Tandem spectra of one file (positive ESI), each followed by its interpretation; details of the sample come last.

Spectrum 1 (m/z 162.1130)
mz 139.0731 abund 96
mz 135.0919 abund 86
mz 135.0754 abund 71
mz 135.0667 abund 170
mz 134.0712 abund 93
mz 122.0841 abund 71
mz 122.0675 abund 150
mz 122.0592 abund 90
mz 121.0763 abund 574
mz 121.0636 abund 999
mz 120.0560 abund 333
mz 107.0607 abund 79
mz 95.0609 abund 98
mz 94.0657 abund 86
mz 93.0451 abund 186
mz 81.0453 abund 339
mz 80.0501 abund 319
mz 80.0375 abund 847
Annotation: The ion is C7H16NO3+. A better scan would help confirm this. Some main peaks are unassigned, so the spectrum may be mixed. RT 11.9 min.

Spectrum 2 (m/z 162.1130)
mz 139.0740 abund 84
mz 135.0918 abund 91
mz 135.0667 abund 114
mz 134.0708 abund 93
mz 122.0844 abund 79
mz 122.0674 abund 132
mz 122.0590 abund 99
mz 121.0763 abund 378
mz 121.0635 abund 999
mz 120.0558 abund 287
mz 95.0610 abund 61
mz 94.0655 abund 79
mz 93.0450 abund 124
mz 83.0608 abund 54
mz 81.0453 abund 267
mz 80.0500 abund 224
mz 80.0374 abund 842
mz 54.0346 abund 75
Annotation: The ion is C7H16NO3+. A better scan would help confirm this. Some main peaks are unassigned, so the spectrum may be mixed. RT 12.0 min.

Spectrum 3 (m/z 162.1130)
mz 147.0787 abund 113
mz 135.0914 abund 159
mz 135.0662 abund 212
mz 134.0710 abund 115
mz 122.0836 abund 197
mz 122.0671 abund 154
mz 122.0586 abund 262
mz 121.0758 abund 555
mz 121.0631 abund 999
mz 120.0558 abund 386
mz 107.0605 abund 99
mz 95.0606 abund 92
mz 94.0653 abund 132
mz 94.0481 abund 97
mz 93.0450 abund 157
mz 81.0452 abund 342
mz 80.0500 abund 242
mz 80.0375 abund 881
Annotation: The ion is C7H16NO3+. A better scan would help confirm this. Some main peaks are unassigned, so the spectrum may be mixed. RT 12.0 min.

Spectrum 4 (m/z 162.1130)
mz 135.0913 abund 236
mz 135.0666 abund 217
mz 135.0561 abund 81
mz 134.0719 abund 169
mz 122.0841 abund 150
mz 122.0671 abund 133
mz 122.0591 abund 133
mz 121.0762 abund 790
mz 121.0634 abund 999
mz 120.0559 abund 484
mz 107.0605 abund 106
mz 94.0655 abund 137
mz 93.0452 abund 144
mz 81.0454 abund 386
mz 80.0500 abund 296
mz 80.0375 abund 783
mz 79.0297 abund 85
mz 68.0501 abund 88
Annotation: The ion is C7H16NO3+. A better scan would help confirm this. Some main peaks are unassigned, so the spectrum may be mixed. RT 12.0 min.

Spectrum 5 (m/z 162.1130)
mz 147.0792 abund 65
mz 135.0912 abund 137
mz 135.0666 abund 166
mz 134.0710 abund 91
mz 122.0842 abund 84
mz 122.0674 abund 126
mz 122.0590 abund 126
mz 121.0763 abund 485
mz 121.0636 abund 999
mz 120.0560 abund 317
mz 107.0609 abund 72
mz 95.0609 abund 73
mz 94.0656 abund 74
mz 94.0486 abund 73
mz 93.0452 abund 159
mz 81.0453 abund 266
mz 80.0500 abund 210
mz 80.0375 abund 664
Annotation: The ion is C7H16NO3+. A better scan would help confirm this. Some main peaks are unassigned, so the spectrum may be mixed. RT 12.0 min.

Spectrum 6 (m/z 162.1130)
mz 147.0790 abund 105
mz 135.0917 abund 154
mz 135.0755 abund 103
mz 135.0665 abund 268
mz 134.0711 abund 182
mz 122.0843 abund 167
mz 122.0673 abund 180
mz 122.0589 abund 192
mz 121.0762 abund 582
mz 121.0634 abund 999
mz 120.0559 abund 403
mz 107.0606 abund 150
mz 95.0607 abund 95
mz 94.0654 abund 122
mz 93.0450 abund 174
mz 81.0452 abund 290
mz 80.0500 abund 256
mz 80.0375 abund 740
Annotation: The ion is C7H16NO3+. A better scan would help confirm this. Some main peaks are unassigned, so the spectrum may be mixed. RT 12.0 min.

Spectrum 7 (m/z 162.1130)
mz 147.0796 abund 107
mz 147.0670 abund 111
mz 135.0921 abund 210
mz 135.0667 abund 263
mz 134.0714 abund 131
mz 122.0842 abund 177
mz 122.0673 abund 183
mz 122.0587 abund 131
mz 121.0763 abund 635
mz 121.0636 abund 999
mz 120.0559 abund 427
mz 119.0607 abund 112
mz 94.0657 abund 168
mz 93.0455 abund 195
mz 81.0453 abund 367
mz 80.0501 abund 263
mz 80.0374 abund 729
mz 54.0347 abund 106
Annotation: The ion is C7H16NO3+. A better scan would help confirm this. Some main peaks are unassigned, so the spectrum may be mixed. RT 12.0 min.

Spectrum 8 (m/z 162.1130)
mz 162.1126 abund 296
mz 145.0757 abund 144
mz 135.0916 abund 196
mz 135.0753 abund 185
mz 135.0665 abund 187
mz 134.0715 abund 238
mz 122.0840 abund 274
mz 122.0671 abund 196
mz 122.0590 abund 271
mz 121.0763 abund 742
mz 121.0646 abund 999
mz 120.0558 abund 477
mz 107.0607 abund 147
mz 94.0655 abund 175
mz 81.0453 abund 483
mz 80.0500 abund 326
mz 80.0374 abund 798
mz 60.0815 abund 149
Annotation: The ion is C7H16NO3+. A better scan would help confirm this. Some main peaks are unassigned, so the spectrum may be mixed. RT 12.0 min.

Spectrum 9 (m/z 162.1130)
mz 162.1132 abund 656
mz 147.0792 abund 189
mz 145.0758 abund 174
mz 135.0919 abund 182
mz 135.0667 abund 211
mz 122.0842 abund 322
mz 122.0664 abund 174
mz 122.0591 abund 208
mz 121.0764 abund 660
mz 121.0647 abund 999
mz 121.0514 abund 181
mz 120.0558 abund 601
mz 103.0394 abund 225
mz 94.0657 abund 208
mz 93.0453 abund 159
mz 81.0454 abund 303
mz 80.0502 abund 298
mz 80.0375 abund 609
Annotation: The ion is C7H16NO3+. A better scan would help confirm this. RT 12.0 min.

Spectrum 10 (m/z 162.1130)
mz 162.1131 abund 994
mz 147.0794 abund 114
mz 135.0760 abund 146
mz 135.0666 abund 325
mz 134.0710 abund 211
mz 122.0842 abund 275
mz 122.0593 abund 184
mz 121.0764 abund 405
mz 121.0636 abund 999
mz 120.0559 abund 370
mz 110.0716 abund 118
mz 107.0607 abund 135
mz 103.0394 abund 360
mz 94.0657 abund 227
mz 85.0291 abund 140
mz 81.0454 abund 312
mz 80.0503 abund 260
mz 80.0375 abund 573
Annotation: The ion is C7H16NO3+. RT 12.0 min.

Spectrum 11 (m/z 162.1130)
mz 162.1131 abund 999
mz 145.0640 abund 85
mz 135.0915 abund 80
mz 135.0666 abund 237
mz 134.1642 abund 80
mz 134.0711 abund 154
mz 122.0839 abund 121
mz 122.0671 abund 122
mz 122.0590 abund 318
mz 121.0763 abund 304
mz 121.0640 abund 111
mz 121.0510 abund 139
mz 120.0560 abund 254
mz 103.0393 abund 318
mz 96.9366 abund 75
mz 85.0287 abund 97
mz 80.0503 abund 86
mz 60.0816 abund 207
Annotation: The ion is C7H16NO3+. RT 12.0 min.

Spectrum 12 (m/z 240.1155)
mz 200.1064 abund 106
mz 200.0635 abund 94
mz 198.2216 abund 999
mz 173.0832 abund 100
mz 147.0918 abund 104
mz 119.0606 abund 252
mz 111.1170 abund 316 C8H15+
mz 97.1017 abund 512 C7H13+
mz 88.0942 abund 79
mz 83.0861 abund 498 C6H11+
mz 79.9053 abund 76
mz 69.0705 abund 994 C5H9+
mz 61.0572 abund 88
mz 60.0450 abund 463 C2H6NO+
mz 58.9918 abund 78
mz 58.0659 abund 219 C3H8N+
mz 57.0707 abund 213 C4H9+
mz 55.0551 abund 403 C4H7+
Annotation: Likely formula C13H18ClNO ([M+H]+, ion C13H19ClNO+). A better scan would help confirm this. Confidence 0.73. RT 12.1 min.

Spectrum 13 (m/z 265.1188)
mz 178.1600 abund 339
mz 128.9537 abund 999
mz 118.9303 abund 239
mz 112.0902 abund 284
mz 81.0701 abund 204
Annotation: Ion formula probably C13H17N2O4+. A better scan would help confirm this. RT 12.1 min.

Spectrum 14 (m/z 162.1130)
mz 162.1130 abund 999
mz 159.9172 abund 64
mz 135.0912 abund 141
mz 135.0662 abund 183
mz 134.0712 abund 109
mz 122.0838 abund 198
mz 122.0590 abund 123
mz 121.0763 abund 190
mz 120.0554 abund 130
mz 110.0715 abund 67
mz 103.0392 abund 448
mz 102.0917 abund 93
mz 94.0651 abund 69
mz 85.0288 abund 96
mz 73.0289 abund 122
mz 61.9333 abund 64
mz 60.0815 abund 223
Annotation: The ion is C7H16NO3+. RT 12.1 min.

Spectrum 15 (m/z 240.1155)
mz 198.2217 abund 999
mz 181.1943 abund 100
mz 147.0914 abund 97
mz 142.1591 abund 79
mz 125.1330 abund 82 C9H17+
mz 119.0604 abund 162
mz 111.1172 abund 307 C8H15+
mz 97.1016 abund 408 C7H13+
mz 94.0655 abund 76 C6H8N+
mz 86.0972 abund 81 C5H12N+
mz 85.1018 abund 184 C6H13+
mz 83.0860 abund 504 C6H11+
mz 72.0814 abund 83 C4H10N+
mz 71.0862 abund 122 C5H11+
mz 69.0705 abund 961 C5H9+
mz 60.0451 abund 427 C2H6NO+
mz 57.0706 abund 239 C4H9+
mz 55.0550 abund 393 C4H7+
Annotation: Likely formula C13H18ClNO ([M+H]+, ion C13H19ClNO+). A better scan would help confirm this. Confidence 0.73. RT 12.1 min.

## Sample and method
Source given for the study: chemicals
Acquired on: Q Exactive Plus
Study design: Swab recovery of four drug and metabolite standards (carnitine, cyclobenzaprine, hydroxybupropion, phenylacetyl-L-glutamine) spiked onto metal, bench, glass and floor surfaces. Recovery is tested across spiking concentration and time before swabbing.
Dose: 1 uM
Setting: Floor surface
Time: 45 min
Material: carnitine
Project: Swabbing Project Massive Documents data
